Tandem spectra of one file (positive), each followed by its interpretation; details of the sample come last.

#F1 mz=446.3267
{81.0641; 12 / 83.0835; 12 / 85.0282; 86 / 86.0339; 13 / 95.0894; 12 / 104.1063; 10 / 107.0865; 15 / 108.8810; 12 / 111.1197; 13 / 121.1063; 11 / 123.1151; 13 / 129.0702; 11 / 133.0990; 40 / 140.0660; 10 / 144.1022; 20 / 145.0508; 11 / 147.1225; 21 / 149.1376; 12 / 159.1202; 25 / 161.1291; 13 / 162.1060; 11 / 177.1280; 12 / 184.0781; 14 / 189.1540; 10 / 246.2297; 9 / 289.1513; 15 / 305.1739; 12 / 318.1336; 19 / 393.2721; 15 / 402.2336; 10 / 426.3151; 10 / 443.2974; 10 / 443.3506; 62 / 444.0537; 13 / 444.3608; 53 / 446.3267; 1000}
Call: Composition C27H44NO4+; not identified further. Retention time: 8.0 min.

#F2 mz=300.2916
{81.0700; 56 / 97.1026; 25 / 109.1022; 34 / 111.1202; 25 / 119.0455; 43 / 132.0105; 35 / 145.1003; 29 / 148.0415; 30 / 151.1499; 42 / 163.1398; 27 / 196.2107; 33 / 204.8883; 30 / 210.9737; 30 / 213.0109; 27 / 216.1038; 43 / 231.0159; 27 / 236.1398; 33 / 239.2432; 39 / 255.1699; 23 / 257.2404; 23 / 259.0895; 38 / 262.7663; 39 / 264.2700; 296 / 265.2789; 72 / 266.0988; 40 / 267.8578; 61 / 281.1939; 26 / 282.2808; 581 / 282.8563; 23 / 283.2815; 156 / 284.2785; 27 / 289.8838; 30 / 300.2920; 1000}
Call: Composition C18H38NO2+; not identified further. A better scan would help confirm this. Retention time: 6.0 min.
Assigned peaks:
  300.2920 C18H38NO2+ precursor
  282.2808 C18H36NO+ (loss of H2O)
  264.2700 C18H34N+ (loss of 2 H2O)
  151.1499 C11H19+
  109.1022 C8H13+
  97.1026 C7H13+
  81.0700 C6H9+

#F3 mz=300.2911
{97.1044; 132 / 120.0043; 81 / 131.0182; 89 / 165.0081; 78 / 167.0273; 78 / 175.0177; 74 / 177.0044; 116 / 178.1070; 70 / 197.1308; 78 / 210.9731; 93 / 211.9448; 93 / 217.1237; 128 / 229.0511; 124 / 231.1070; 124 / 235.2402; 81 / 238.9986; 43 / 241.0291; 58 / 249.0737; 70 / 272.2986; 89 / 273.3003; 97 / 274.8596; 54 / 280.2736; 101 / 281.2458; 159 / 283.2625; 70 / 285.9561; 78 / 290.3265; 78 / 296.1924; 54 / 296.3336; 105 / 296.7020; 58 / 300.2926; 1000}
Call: Best ion formula, uncertain: C18H38NO2+. Retention time: 9.4 min.

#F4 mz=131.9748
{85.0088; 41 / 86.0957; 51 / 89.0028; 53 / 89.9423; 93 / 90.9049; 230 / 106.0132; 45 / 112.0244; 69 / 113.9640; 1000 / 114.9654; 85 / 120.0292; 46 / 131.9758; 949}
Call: Likely inorganic or metal-containing ion. Retention time: 13.5 min.

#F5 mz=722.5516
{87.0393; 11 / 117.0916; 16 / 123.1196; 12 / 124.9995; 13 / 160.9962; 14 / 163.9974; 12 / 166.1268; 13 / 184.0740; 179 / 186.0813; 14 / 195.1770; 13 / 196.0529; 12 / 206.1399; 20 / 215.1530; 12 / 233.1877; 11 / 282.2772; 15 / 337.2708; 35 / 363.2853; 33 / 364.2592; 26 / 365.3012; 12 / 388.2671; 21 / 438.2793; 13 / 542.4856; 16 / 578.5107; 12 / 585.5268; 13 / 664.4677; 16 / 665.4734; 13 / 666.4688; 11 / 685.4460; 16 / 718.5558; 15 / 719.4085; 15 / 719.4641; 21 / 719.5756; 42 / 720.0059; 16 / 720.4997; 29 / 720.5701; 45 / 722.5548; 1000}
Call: Tentatively the lipid LPC 34:4 (C42H78NO7P, [M+H-H2O]+). Retention time: 12.7 min.
Assigned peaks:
  722.5548 C42H77NO6P+ precursor
  585.5268 C39H69O3+
  438.2793 C24H41NO4P+
  388.2671 C27H34NO+
  184.0740 C5H15NO4P+
  124.9995 C2H6O4P+
  117.0916 C6H13O2+

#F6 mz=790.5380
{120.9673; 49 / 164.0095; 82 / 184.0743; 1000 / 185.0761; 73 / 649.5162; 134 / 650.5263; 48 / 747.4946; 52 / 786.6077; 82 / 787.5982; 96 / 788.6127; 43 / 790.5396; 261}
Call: Best ion formula, uncertain: C45H77NO8P+. Likely class: Glycerophospholipids. Retention time: 13.1 min.
Assigned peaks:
  790.5396 C45H77NO8P+ precursor
  184.0743 C5H15NO4P+

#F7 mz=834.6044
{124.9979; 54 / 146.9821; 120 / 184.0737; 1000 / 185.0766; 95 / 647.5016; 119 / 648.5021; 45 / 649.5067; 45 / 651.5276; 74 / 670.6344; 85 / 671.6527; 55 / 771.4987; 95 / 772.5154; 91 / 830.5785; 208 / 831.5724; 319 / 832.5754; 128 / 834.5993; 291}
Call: Tentatively the lipid PC 40:6 (C48H84NO8P, [M+H]+). A better scan would help confirm this. Retention time: 12.8 min.
Assigned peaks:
  834.5993 C48H85NO8P+ precursor
  647.5016 C36H72O7P+
  184.0737 C5H15NO4P+

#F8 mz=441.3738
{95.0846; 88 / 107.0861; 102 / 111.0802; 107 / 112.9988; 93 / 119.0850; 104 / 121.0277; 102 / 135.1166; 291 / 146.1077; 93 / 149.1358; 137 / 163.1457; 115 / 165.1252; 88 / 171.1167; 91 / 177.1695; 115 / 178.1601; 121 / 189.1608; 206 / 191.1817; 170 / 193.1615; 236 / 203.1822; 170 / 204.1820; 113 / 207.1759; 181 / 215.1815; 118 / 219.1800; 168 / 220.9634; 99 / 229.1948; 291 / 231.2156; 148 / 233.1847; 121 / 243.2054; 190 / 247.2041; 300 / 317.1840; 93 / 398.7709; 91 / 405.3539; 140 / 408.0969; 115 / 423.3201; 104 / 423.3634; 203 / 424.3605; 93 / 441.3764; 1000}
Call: Composition C30H49O2+; not identified further. Retention time: 9.1 min.

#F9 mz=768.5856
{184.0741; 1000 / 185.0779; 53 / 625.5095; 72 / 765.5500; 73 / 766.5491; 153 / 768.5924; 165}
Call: Likely the lipid PC O-36:4 (C44H82NO7P, [M+H]+). Retention time: 11.9 min.
Assigned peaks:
  768.5924 C44H83NO7P+ precursor
  184.0741 C5H15NO4P+

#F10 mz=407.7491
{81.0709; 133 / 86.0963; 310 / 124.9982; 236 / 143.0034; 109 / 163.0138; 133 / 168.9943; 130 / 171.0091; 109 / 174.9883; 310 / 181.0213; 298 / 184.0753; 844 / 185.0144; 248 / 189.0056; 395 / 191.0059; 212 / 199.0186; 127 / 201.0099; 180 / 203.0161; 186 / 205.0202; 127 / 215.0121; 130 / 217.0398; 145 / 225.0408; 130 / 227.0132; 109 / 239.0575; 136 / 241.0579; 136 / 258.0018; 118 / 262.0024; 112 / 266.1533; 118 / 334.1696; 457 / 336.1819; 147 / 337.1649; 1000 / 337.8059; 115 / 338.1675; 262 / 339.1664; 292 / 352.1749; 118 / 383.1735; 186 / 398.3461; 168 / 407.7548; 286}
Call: Low-mass fragments fit 86.0963 C5H12N+, 81.0709 C6H9+. Retention time: 13.2 min.

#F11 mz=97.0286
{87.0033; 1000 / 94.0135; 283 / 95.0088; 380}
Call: Likely formula C5H4O2 ([M+H]+, ion C5H5O2+). Much of the strong signal is not assigned to this ion. Retention time: 14.1 min.

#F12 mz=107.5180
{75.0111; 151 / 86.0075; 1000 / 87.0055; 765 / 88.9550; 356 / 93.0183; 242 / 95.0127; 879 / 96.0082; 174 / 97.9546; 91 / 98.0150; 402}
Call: Not annotated. Retention time: 13.5 min.

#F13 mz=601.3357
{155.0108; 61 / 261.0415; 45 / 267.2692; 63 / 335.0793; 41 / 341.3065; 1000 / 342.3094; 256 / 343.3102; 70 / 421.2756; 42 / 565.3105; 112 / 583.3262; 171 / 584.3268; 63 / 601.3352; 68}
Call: Likely the lipid LPI 18:0 (C27H53O12P, [M+H]+). A better scan would help confirm this. Retention time: 9.0 min.
Assigned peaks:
  601.3352 C27H54O12P+ precursor
  583.3262 C27H52O11P+ (loss of H2O)
  421.2756 C21H42O6P+
  341.3065 C21H41O3+
  267.2692 C18H35O+
  261.0415 C13H9O6+
  155.0108 C3H8O5P+

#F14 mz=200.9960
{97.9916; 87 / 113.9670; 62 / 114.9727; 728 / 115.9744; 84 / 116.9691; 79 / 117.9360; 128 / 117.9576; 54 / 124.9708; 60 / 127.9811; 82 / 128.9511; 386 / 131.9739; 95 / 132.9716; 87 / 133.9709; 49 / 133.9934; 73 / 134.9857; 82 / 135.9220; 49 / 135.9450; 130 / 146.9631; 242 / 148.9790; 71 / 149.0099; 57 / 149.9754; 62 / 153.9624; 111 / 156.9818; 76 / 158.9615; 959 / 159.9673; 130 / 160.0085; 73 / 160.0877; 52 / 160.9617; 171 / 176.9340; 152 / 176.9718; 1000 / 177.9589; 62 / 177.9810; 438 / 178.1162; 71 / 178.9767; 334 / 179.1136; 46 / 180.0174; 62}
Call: Likely inorganic or metal-containing ion. Retention time: 13.5 min.

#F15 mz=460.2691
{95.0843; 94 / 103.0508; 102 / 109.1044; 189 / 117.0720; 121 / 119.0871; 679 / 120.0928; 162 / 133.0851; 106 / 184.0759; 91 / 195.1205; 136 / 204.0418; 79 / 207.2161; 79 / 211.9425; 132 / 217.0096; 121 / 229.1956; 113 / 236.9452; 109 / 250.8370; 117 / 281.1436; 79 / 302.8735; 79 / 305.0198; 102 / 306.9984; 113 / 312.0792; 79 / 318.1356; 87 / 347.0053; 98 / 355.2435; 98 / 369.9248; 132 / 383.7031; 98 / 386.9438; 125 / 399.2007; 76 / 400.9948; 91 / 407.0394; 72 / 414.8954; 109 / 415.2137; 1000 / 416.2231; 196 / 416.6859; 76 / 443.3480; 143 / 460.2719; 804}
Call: Best ion formula, uncertain: C26H38NO6+. A better scan would help confirm this. Retention time: 7.3 min.

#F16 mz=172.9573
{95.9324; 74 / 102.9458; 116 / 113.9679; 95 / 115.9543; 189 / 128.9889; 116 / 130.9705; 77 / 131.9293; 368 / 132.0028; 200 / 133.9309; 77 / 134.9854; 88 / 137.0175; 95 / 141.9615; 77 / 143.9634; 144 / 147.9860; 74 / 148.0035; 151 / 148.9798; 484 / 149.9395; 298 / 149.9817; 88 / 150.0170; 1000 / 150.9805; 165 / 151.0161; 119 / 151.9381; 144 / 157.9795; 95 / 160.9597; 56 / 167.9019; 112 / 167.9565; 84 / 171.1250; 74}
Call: Likely inorganic or metal-containing ion. A better scan would help confirm this. Retention time: 13.6 min.

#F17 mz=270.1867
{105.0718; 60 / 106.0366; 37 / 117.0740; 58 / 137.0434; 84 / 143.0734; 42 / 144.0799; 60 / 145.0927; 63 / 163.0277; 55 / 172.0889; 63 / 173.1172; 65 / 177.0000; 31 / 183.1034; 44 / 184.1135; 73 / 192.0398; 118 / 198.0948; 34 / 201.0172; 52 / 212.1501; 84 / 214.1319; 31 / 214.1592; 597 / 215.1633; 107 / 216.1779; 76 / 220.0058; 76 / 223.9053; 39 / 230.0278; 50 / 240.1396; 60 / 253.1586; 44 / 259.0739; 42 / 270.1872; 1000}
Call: Best ion formula, uncertain: C18H24NO+. Retention time: 8.9 min.

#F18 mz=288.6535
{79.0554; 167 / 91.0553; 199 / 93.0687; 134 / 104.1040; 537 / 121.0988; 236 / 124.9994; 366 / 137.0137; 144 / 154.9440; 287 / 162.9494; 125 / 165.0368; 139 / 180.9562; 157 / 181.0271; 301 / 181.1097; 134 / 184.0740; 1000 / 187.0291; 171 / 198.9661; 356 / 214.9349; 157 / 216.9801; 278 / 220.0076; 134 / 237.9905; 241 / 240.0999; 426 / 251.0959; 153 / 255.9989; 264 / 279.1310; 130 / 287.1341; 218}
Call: Low-mass fragments fit 79.0554 C6H7+. Retention time: 8.0 min.

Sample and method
Sample origin: Mus musculus
MS platform: maXis
Run details: treatment: saline control; material: placenta
Project: CalTech murine model autism study
Tags: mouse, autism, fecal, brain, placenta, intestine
